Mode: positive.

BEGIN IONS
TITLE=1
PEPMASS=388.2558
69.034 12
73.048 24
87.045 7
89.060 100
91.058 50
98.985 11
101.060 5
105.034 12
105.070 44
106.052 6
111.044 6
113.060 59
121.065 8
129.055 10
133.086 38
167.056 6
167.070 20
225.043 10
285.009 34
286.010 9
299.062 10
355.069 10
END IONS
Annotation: Fragments with one fitting formula: 129.055 C6H9O3+, 121.065 C8H9O+, 113.060 C6H9O2+, 111.044 C6H7O2+, 105.070 C8H9+, 101.060 C5H9O2+, 89.060 C4H9O2+, 87.045 C4H7O2+, 69.034 C4H5O+. Retention 765 s.

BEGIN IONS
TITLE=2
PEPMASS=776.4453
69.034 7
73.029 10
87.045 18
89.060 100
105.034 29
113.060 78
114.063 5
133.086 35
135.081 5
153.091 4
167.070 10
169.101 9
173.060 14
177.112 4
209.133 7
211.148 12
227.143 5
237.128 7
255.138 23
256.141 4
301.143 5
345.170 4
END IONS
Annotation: Fragments with one fitting formula: 113.060 C6H9O2+, 89.060 C4H9O2+, 87.045 C4H7O2+, 73.029 C3H5O2+, 69.034 C4H5O+. Retention 768 s.

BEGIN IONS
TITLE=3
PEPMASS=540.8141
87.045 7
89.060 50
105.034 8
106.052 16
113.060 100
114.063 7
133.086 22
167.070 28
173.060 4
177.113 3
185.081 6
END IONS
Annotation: Fragments with one fitting formula: 113.060 C6H9O2+, 89.060 C4H9O2+, 87.045 C4H7O2+. Retention 770 s.

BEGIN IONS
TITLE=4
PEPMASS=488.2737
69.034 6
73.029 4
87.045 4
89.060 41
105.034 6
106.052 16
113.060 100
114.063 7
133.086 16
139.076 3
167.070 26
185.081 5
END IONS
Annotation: Fragments with one fitting formula: 113.060 C6H9O2+, 89.060 C4H9O2+, 69.034 C4H5O+. Retention 772 s.

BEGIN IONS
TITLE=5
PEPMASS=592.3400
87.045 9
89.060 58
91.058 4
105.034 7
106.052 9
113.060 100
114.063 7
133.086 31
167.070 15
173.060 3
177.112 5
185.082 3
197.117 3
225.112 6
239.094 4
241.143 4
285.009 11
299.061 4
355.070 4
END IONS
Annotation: Fragments with one fitting formula: 113.060 C6H9O2+, 89.060 C4H9O2+, 87.045 C4H7O2+. Retention 773 s.

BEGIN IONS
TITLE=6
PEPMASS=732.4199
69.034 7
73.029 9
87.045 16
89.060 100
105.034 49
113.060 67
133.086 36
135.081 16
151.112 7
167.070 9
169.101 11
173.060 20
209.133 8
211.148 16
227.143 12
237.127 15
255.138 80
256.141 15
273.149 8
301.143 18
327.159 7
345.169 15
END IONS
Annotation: Fragments with one fitting formula: 113.060 C6H9O2+, 89.060 C4H9O2+, 87.045 C4H7O2+, 73.029 C3H5O2+, 69.034 C4H5O+. Retention 774 s.

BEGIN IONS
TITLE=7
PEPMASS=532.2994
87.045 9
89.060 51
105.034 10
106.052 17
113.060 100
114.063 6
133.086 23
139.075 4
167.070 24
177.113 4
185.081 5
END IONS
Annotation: Fragments with one fitting formula: 113.060 C6H9O2+, 89.060 C4H9O2+, 87.045 C4H7O2+. Retention 775 s.

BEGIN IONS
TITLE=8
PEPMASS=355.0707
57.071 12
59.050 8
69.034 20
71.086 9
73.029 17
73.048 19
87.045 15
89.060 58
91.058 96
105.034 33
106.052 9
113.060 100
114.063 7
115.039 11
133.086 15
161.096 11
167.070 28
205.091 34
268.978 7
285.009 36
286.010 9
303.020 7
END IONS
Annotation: Likely siloxane background ion. This scan alone may not settle the call. Estimated probability 0.91. Retention 777 s.

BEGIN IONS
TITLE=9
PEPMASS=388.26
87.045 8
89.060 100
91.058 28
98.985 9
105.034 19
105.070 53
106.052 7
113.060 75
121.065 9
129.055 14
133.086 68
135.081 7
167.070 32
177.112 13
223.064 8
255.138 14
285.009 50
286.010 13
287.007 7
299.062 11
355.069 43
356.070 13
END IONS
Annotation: Fragments with one fitting formula: 113.060 C6H9O2+, 105.070 C8H9+, 89.060 C4H9O2+, 87.045 C4H7O2+. Retention 778 s.

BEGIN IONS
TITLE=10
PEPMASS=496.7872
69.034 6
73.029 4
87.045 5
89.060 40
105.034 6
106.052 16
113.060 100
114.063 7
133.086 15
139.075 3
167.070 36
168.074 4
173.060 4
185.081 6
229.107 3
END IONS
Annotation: Fragments with one fitting formula: 113.060 C6H9O2+, 89.060 C4H9O2+, 87.045 C4H7O2+, 69.034 C4H5O+. Retention 778 s.

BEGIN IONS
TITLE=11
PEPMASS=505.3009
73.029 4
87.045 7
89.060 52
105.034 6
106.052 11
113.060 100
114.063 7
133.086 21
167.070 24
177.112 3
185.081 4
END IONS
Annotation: Fragments with one fitting formula: 113.060 C6H9O2+, 89.060 C4H9O2+, 87.045 C4H7O2+. Retention 778 s.

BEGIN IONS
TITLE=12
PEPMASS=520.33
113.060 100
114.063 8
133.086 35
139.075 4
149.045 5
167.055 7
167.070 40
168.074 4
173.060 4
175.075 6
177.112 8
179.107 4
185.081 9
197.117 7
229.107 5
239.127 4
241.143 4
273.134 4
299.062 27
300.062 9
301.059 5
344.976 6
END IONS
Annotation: Likely siloxane background ion. This scan alone may not settle the call. Estimated probability 0.93. Retention 781 s.

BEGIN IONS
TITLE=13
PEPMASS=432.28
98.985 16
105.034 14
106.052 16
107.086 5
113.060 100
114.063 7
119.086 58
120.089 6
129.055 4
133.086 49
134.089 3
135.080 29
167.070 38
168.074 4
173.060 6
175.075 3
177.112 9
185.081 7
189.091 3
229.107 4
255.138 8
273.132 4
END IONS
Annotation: Fragments with one fitting formula: 119.086 C9H11+, 113.060 C6H9O2+, 107.086 C8H11+. Retention 782 s.

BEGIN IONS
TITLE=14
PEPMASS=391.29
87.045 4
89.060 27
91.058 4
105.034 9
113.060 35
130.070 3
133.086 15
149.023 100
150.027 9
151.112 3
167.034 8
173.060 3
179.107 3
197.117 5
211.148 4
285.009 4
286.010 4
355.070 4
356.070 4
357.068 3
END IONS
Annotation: Fragments with one fitting formula: 113.060 C6H9O2+, 89.060 C4H9O2+. Retention 787 s.

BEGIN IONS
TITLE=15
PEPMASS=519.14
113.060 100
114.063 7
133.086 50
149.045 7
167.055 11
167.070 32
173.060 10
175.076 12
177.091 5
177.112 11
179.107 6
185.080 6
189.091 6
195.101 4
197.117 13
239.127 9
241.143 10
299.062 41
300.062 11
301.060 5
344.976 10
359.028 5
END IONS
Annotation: Likely siloxane background ion. This scan alone may not settle the call. Estimated probability 0.93. Retention 788 s.

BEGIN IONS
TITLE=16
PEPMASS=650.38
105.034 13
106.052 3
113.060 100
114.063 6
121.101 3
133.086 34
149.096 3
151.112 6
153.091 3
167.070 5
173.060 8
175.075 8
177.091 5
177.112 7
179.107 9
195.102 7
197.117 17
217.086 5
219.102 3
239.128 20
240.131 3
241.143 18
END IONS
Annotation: Fragments with one fitting formula: 113.060 C6H9O2+. Retention 790 s.

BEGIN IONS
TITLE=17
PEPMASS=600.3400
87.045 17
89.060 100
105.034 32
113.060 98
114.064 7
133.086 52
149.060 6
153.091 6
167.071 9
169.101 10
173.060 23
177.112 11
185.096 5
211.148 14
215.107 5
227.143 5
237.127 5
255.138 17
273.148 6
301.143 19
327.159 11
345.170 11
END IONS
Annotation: Fragments with one fitting formula: 113.060 C6H9O2+, 89.060 C4H9O2+, 87.045 C4H7O2+. Retention 795 s.

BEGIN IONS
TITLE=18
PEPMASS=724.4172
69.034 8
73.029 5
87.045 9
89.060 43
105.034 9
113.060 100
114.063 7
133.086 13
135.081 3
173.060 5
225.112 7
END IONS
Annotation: Fragments with one fitting formula: 113.060 C6H9O2+, 89.060 C4H9O2+, 87.045 C4H7O2+, 73.029 C3H5O2+, 69.034 C4H5O+. Retention 795 s.

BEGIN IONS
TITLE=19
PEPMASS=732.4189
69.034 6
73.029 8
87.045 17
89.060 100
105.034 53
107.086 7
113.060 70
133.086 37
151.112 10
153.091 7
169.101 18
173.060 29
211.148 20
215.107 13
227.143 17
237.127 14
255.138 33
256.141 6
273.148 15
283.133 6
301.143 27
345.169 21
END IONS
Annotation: Fragments with one fitting formula: 113.060 C6H9O2+, 107.086 C8H11+, 89.060 C4H9O2+, 87.045 C4H7O2+, 73.029 C3H5O2+, 69.034 C4H5O+. Retention 796 s.

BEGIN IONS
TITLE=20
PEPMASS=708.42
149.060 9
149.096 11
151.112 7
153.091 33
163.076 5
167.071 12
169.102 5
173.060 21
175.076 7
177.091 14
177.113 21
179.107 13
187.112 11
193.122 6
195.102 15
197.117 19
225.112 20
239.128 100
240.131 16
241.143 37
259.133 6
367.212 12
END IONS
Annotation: Fragments with one fitting formula: 169.102 C13H13+, 151.112 C10H15O+. Retention 796 s.

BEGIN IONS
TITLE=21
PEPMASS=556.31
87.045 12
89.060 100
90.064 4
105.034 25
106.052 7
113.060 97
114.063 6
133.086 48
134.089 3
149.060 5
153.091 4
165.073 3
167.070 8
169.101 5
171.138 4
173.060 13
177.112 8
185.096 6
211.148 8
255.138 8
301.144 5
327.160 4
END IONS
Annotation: Fragments with one fitting formula: 113.060 C6H9O2+, 89.060 C4H9O2+, 87.045 C4H7O2+. Retention 798 s.

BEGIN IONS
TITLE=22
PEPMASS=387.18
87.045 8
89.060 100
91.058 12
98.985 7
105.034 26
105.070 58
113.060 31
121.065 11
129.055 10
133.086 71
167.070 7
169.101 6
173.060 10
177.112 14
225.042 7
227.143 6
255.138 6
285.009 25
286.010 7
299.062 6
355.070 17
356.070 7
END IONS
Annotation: Fragments with one fitting formula: 121.065 C8H9O+, 113.060 C6H9O2+, 105.070 C8H9+, 89.060 C4H9O2+, 87.045 C4H7O2+. Retention 799 s.

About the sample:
Organism or sample type: Theonella swinhoei
Acquired on: Q Exactive
Preparation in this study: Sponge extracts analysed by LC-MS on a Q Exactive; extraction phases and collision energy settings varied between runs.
Study: Theonella swinhoei (white chemotype)
Accession: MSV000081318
